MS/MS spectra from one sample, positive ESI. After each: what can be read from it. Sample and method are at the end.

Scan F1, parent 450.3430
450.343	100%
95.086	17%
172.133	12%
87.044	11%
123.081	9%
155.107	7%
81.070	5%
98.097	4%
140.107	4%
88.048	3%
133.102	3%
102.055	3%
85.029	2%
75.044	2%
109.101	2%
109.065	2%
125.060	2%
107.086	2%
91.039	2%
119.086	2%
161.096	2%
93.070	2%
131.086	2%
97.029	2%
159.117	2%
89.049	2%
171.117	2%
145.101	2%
Tentative formulas, best first: C23H48NO7+ (score 0.80, explains 96%). Under C23H48NO7+: fragment formulas: 172.133 C9H18NO2+, 171.117 C13H15+, 161.096 C11H13O+, 159.117 C12H15+, 155.107 C9H15O2+, 145.101 C11H13+, 133.102 C10H13+, 131.086 C10H11+, 125.060 C7H9O2+, 123.081 C8H11O+, 119.086 C9H11+, 109.101 C8H13+, 109.065 C7H9O+, 107.086 C8H11+, 97.029 C5H5O2+, 95.086 C7H11+, 93.070 C7H9+, 91.039 C3H7O3+, 87.044 C4H7O2+, 85.029 C4H5O2+, 81.070 C6H9+, 75.044 C3H7O2+. Observed at 8.2 min.

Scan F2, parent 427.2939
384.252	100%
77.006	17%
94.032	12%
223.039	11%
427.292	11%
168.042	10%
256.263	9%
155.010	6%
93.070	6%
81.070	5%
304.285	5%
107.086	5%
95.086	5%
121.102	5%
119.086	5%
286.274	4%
By mass alone: 107.086 C8H11+, 95.086 C7H11+, 93.070 C7H9+, 81.070 C6H9+. Observed at 8.4 min.

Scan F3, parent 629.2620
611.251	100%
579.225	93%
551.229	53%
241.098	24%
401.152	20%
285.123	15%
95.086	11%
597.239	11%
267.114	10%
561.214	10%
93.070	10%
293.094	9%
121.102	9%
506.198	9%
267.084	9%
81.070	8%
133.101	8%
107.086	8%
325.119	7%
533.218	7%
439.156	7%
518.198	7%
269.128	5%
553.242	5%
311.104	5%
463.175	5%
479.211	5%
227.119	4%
C34H37N4O8+; most likely C34H36N4O8 as [M+H]+. No structure assigned. Observed at 8.4 min.
Peaks: 611.251 = C34H35N4O7+ (loss of H2O); 579.225 = C33H31N4O6+ (loss of CH6O2); 561.214 = C33H29N4O5+ (loss of CH8O3); 551.229 = C32H31N4O5+ (loss of C2H6O3); 518.198 = C33H28NO5+ (loss of CH9N3O3); 506.198 = C32H28NO5+ (loss of C2H9N3O3); 463.175 = C27H27O7+ (loss of C7H10N4O); 325.119 = C18H17N2O4+; 285.123 = C16H17N2O3+; 269.128 = C16H17N2O2+; 267.114 = C16H15N2O2+; 241.098 = C14H13N2O2+; 227.119 = C14H15N2O+; 133.101 = C10H13+; 121.102 = C9H13+; 107.086 = C8H11+; 95.086 = C7H11+; 93.070 = C7H9+; 81.070 = C6H9+

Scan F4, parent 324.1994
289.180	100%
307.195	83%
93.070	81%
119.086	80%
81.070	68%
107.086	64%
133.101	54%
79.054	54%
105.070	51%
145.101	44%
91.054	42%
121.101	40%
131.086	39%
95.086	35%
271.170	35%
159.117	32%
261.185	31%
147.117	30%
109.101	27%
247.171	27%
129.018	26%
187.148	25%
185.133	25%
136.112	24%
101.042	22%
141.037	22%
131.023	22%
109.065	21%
Best ion formula, uncertain: C18H30NO2S+. Observed at 8.5 min.
Peaks: 261.185 = C17H25O2+ (loss of CH5NS); 187.148 = C14H19+ (loss of C4H11NO2S); 185.133 = C14H17+ (loss of C4H13NO2S); 159.117 = C12H15+ (loss of C6H15NO2S); 147.117 = C11H15+ (loss of C7H15NO2S); 145.101 = C11H13+ (loss of C7H17NO2S); 141.037 = C7H9OS+ (loss of C11H21NO); 136.112 = C9H14N+ (loss of C9H16O2S); 133.101 = C10H13+ (loss of C8H17NO2S); 131.086 = C10H11+ (loss of C8H19NO2S); 121.101 = C9H13+; 119.086 = C9H11+; 109.101 = C8H13+; 109.065 = C7H9O+; 107.086 = C8H11+; 105.070 = C8H9+; 101.042 = C5H9S+; 95.086 = C7H11+; 93.070 = C7H9+; 91.054 = C7H7+; 81.070 = C6H9+; 79.054 = C6H7+

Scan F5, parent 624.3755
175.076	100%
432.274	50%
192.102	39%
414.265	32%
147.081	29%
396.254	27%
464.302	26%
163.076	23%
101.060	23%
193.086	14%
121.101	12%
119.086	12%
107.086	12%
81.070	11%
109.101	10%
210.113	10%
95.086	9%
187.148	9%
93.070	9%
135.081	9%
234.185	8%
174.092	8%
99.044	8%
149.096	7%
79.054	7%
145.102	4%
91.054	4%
Tentative formulas, best first: C33H54NO10+ (score 0.83, explains 94%). The first would be C33H50O10 as [M+NH4]+. Under C33H54NO10+: peaks explained: 464.302 C26H42NO6+, 432.274 C25H38NO5+, 414.265 C25H36NO4+, 234.185 C15H24NO+, 210.113 C11H16NO3+, 193.086 C11H13O3+, 192.102 C11H14NO2+, 187.148 C14H19+, 175.076 C11H11O2+, 174.092 C11H12NO+, 163.076 C10H11O2+, 149.096 C10H13O+, 147.081 C10H11O+, 145.102 C11H13+, 135.081 C9H11O+, 121.101 C9H13+, 119.086 C9H11+, 109.101 C8H13+, 107.086 C8H11+, 101.060 C5H9O2+, 99.044 C5H7O2+, 95.086 C7H11+, 93.070 C7H9+, 91.054 C7H7+, 81.070 C6H9+, 79.054 C6H7+. Observed at 8.6 min.

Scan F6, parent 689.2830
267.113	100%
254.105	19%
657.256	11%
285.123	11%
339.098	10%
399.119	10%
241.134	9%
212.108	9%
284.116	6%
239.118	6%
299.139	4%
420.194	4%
Best ion formula, uncertain: C36H41N4O10+. Observed at 8.6 min.
Peaks: 657.256 = C35H37N4O9+ (loss of CH4O); 399.119 = C20H19N2O7+; 339.098 = C18H15N2O5+; 299.139 = C17H19N2O3+; 285.123 = C16H17N2O3+; 267.113 = C16H15N2O2+; 254.105 = C15H14N2O2+•; 241.134 = C15H17N2O+; 239.118 = C15H15N2O+; 212.108 = C14H14NO+

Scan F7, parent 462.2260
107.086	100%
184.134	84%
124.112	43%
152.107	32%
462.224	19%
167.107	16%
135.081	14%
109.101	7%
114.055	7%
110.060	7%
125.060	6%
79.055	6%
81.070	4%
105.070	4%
Tentative formulas, best first: C21H37NO8P+ (score 0.88, explains 98%). The first would be C21H36NO8P as [M+H]+. Under C21H37NO8P+: fragments: 184.134 C10H18NO2+, 167.107 C10H15O2+, 152.107 C9H14NO+, 135.081 C9H11O+, 125.060 C7H9O2+, 124.112 C8H14N+, 114.055 C5H8NO2+, 110.060 C6H8NO+, 109.101 C8H13+, 107.086 C8H11+, 105.070 C8H9+, 81.070 C6H9+, 79.055 C6H7+. Observed at 8.6 min.

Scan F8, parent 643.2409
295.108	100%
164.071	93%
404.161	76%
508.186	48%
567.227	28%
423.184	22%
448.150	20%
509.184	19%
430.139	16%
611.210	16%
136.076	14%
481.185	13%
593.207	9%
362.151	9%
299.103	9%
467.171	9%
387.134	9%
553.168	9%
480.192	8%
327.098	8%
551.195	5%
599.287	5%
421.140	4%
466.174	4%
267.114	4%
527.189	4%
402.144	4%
Tentative formulas, best first: C34H35N4O9+ (score 0.10, explains 85%). Observed at 8.7 min.

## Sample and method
Source given for the study: environmental samples
Acquired on: Q Exactive
This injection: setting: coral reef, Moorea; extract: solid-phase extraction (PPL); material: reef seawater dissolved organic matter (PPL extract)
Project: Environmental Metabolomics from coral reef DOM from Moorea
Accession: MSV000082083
